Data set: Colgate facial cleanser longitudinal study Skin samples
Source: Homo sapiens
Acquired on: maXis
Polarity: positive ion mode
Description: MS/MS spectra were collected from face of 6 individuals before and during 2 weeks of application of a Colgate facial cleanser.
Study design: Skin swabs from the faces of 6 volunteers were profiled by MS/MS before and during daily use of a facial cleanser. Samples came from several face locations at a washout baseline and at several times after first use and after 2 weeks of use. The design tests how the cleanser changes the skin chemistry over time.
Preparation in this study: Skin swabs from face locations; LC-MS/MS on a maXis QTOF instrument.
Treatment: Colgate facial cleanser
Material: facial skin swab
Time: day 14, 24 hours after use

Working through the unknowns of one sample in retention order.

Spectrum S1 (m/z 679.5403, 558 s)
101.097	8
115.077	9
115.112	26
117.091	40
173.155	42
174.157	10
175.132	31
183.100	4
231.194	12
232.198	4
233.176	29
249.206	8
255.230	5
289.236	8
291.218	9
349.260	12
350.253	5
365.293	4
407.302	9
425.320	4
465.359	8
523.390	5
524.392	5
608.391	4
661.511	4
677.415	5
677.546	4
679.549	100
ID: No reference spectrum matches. Formula: undetermined. Fragments with one fitting formula: 115.112 C7H15O+.

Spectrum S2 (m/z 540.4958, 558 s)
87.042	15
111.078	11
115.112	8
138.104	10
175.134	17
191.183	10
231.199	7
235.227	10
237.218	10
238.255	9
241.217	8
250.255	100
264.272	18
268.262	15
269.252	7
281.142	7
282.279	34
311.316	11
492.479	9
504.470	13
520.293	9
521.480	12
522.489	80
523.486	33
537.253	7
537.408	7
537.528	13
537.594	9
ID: Composition C33H66NO4+; not identified further.

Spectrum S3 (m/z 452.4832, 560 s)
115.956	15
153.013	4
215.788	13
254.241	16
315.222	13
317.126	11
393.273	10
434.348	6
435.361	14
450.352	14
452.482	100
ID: Best ion formula, uncertain: C30H62NO+. This scan alone may not settle the call.

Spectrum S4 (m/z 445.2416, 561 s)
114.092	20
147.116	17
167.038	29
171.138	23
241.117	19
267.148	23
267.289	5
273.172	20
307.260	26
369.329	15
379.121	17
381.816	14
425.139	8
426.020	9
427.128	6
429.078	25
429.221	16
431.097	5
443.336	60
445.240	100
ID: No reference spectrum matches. Formula: undetermined. Fragments with one fitting formula: 147.116 C11H15+, 114.092 C6H12NO+.

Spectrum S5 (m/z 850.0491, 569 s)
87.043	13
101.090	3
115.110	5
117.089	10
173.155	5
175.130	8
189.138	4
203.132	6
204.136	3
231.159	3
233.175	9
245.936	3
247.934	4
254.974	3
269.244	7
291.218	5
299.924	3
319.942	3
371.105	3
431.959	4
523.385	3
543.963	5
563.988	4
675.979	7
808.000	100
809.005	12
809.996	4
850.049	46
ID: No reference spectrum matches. Formula: undetermined. Losses from the precursor: C3H6 to 808.000. Fragments with one fitting formula: 87.043 C4H7O2+.

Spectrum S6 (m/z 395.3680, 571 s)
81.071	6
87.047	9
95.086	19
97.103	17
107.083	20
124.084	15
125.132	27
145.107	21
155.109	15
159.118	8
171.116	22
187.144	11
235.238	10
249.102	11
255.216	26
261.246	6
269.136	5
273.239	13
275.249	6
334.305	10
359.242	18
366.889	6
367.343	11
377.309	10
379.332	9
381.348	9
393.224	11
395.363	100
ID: Best ion formula, uncertain: C29H47+. This scan alone may not settle the call. Much of the strong signal is not assigned to this ion.

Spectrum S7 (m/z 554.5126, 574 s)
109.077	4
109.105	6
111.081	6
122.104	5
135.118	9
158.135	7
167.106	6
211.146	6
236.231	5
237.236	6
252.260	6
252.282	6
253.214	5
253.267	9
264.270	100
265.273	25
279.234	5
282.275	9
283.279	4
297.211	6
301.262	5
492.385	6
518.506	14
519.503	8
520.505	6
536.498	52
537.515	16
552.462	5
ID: Probably Cer 34:1;O3, C34H67NO4, as [M+H]+.

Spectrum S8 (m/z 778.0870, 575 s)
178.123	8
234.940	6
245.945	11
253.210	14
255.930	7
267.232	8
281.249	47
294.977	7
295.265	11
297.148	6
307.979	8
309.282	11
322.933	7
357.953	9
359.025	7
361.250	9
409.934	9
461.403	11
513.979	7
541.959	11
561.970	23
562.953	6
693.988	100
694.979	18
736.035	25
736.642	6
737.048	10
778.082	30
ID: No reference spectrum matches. Formula: undetermined.

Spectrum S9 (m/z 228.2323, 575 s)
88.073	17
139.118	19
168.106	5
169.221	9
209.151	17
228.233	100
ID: Best ion formula, uncertain: C14H30NO+.

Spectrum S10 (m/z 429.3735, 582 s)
109.098	3
125.131	2	C9H17+
149.097	2	C10H13O+
163.116	6
164.114	3
165.090	42	C10H13O2+
166.092	9
171.110	2
173.093	2
177.121	4
187.109	3
191.102	2
205.123	3	C13H17O2+
219.140	7
227.133	2
233.151	7	C15H21O2+
239.125	2
241.028	2
273.227	2
275.281	3
313.275	2
387.365	3
395.352	2
401.322	3
402.343	2
411.268	2
427.300	4
429.372	100	C29H49O2+ (precursor)
ID: Best ion formula, uncertain: C29H49O2+. Estimated probability 0.60.

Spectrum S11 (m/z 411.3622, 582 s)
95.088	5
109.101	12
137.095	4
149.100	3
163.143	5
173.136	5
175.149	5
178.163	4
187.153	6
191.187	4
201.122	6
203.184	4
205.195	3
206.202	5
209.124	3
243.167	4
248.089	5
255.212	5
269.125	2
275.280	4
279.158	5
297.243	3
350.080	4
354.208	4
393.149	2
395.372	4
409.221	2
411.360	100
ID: Best ion formula, uncertain: C29H47O+.

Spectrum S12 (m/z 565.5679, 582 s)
124.047	5
161.094	5
179.106	4	C11H15O2+
193.111	4
209.082	3
227.195	4
236.236	3	C16H30N+
263.267	3
281.293	7	C18H37N2+
282.278	72	C18H36NO+
283.280	23
284.301	3
296.301	5
299.301	17
300.299	3
308.296	7	C20H38NO+
309.329	9
310.307	72	C20H40NO+
311.311	14
312.315	9
326.301	6
327.337	19	C20H43N2O+
517.392	3
545.438	3
545.513	3
562.583	4
563.363	5
565.564	100	C36H73N2O2+ (precursor)
ID: Best ion formula, uncertain: C36H73N2O2+. Estimated probability 0.58.
Candidates for C36H72N2O2 [M+H]+, with the chance of each: N-[2-(hexadecanoylamino)ethyl]octadecanamide, CCCCCCCCCCCCCCCCCC(=O)NCCNC(=O)CCCCCCCCCCCCCCC (29%) | N-[4-(hexadecanoylamino)butyl]hexadecanamide, CCCCCCCCCCCCCCCC(=O)NCCCCNC(=O)CCCCCCCCCCCCCCC (7%) | other (64%)

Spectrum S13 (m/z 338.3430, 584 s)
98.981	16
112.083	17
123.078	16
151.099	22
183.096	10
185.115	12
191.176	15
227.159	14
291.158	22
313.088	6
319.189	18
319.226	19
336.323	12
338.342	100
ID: Best ion formula, uncertain: C22H44NO+. This scan alone may not settle the call.

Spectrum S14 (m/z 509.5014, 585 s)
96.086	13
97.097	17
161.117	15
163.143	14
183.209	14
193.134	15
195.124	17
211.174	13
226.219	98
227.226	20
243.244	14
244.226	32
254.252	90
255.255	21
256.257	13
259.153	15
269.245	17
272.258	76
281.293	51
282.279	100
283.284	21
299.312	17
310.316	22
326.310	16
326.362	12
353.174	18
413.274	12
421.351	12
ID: Best ion formula, uncertain: C32H65N2O2+. This scan alone may not settle the call.

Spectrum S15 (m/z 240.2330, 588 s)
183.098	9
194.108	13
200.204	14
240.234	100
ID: Best ion formula, uncertain: C15H30NO+. This scan alone may not settle the call.

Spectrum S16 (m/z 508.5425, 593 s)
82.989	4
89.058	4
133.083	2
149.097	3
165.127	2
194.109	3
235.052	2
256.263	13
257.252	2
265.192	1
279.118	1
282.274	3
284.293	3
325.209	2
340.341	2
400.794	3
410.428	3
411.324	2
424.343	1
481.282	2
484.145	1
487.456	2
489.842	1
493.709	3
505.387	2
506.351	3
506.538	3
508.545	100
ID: Best ion formula, uncertain: C34H70NO+. This scan alone may not settle the call.

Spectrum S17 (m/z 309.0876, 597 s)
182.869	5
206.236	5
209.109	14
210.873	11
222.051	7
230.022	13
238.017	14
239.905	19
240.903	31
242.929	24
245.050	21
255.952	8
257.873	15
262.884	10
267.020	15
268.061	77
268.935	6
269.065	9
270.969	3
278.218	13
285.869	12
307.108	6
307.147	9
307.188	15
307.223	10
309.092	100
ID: Best ion formula, uncertain: C17H14ClN4+. This scan alone may not settle the call. Much of the strong signal is not assigned to this ion.

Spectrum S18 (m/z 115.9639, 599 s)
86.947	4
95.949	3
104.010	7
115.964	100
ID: Reads as inorganic or metal-containing ion. This scan alone may not settle the call. Estimated probability 0.74.

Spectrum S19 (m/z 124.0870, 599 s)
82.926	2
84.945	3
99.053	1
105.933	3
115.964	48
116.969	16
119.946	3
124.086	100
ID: Reads as inorganic or metal-containing ion. Estimated probability 0.80.
